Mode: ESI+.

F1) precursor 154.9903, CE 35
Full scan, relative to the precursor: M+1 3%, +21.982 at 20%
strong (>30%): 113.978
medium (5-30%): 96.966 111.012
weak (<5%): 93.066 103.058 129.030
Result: Likely inorganic or metal-containing ion. This scan alone may not settle the call. Retention 0.8 min.

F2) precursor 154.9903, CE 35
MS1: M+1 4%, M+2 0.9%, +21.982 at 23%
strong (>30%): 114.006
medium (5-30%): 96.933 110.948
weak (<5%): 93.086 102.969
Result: Likely inorganic or metal-containing ion. This scan alone may not settle the call. Retention 0.8 min.

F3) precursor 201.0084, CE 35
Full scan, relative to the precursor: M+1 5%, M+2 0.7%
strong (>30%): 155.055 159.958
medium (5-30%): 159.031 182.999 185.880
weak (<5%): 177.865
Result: Likely inorganic or metal-containing ion. This scan alone may not settle the call. Retention 0.9 min.

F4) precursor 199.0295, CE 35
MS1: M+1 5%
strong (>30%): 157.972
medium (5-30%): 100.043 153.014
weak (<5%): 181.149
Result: Likely inorganic or metal-containing ion. This scan alone may not settle the call. Retention 1.2 min.

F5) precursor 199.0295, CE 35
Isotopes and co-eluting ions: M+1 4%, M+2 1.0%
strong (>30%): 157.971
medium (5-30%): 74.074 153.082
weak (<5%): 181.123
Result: Likely inorganic or metal-containing ion. This scan alone may not settle the call. Retention 1.3 min.

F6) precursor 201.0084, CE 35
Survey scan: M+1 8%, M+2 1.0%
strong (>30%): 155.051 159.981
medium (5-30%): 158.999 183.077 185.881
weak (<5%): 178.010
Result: Likely inorganic or metal-containing ion. This scan alone may not settle the call. Retention 1.1 min.

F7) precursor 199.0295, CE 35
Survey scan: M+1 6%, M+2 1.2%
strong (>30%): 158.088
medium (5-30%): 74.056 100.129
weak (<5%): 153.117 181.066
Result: Likely inorganic or metal-containing ion. This scan alone may not settle the call. Retention 1.2 min.

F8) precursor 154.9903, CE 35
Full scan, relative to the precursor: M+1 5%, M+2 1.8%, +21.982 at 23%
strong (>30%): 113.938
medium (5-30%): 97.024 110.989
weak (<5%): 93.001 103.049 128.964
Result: Likely inorganic or metal-containing ion. Retention 1.3 min.

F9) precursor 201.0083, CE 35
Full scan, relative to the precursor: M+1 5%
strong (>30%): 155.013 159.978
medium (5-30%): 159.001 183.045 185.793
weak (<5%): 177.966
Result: Likely inorganic or metal-containing ion. This scan alone may not settle the call. Retention 0.9 min.

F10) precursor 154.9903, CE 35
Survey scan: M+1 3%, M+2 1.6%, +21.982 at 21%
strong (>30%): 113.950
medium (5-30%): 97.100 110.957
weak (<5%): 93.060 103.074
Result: Likely inorganic or metal-containing ion. This scan alone may not settle the call. Retention 0.8 min.

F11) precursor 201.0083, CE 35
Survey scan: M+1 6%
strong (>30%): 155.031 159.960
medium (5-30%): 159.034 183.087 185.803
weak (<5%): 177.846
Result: Likely inorganic or metal-containing ion. This scan alone may not settle the call. Retention 1.1 min.

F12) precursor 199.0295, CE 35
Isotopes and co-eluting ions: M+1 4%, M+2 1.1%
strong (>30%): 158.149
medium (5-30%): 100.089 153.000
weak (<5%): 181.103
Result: Likely inorganic or metal-containing ion. This scan alone may not settle the call. Retention 1.3 min.

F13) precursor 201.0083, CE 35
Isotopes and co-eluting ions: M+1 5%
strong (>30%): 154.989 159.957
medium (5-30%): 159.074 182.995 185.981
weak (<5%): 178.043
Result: Likely inorganic or metal-containing ion. This scan alone may not settle the call. Retention 1.2 min.

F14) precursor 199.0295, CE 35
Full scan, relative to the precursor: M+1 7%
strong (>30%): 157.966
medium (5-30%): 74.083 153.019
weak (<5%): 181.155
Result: Likely inorganic or metal-containing ion. This scan alone may not settle the call. Retention 1.1 min.

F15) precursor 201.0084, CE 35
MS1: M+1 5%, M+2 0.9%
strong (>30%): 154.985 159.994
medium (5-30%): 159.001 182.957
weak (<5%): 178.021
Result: Likely inorganic or metal-containing ion. This scan alone may not settle the call. Retention 1.2 min.

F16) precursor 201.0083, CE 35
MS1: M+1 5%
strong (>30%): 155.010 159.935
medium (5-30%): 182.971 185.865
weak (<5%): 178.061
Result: Likely inorganic or metal-containing ion. Retention 0.8 min.

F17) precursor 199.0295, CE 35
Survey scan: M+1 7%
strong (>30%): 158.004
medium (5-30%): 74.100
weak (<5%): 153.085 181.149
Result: Likely inorganic or metal-containing ion. This scan alone may not settle the call. Retention 1.1 min.

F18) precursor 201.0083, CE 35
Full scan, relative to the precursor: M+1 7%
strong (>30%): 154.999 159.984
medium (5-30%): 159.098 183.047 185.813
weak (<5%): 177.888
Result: Likely inorganic or metal-containing ion. This scan alone may not settle the call. Retention 0.8 min.

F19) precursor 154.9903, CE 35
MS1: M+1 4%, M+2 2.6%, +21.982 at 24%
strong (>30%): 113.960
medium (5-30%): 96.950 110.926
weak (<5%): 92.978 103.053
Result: Likely inorganic or metal-containing ion. Retention 0.9 min.

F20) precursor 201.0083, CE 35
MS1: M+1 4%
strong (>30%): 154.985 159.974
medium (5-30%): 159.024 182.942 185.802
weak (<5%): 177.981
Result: Likely inorganic or metal-containing ion. This scan alone may not settle the call. Retention 1.0 min.

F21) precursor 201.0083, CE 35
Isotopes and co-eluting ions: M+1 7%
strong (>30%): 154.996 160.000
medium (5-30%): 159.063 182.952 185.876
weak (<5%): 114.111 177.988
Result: Likely inorganic or metal-containing ion. This scan alone may not settle the call. Retention 1.2 min.

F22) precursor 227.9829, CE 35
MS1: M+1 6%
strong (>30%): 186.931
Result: Likely inorganic or metal-containing ion. This scan alone may not settle the call. Retention 1.3 min.

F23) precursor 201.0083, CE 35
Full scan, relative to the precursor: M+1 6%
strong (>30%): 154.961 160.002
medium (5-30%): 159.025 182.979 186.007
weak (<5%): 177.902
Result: Likely inorganic or metal-containing ion. This scan alone may not settle the call. Retention 0.9 min.

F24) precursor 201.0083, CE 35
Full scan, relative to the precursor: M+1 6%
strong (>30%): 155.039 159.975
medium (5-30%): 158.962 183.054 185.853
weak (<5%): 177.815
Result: Likely inorganic or metal-containing ion. This scan alone may not settle the call. Retention 1.1 min.

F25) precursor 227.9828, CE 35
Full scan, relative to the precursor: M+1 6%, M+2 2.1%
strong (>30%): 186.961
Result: Likely inorganic or metal-containing ion. This scan alone may not settle the call. Retention 1.3 min.

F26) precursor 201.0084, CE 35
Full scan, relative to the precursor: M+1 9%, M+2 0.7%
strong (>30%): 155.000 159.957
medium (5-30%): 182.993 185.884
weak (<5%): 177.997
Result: Likely inorganic or metal-containing ion. This scan alone may not settle the call. Retention 0.8 min.

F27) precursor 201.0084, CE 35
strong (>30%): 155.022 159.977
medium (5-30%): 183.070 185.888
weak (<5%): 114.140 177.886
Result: Likely inorganic or metal-containing ion. This scan alone may not settle the call. The spectrum may be mixed. Retention 1.3 min.

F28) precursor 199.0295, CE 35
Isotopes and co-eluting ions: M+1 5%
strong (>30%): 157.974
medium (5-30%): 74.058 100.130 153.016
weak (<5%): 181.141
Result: Likely inorganic or metal-containing ion. This scan alone may not settle the call. Retention 1.0 min.

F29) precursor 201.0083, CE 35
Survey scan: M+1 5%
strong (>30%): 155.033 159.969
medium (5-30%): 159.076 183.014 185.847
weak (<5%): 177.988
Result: Likely inorganic or metal-containing ion. This scan alone may not settle the call. Retention 1.0 min.

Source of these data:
Listed for the study as a whole: Physcomitrium patens, blank sample
MS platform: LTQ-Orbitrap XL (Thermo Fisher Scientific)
Sample metadata: treatment: 18O treatment; strain: Gransden; tissue: gametophore; organism: Physcomitrium patens
Dataset: Physcomitrella patens metabolite analysis using stable isotopes
Accession: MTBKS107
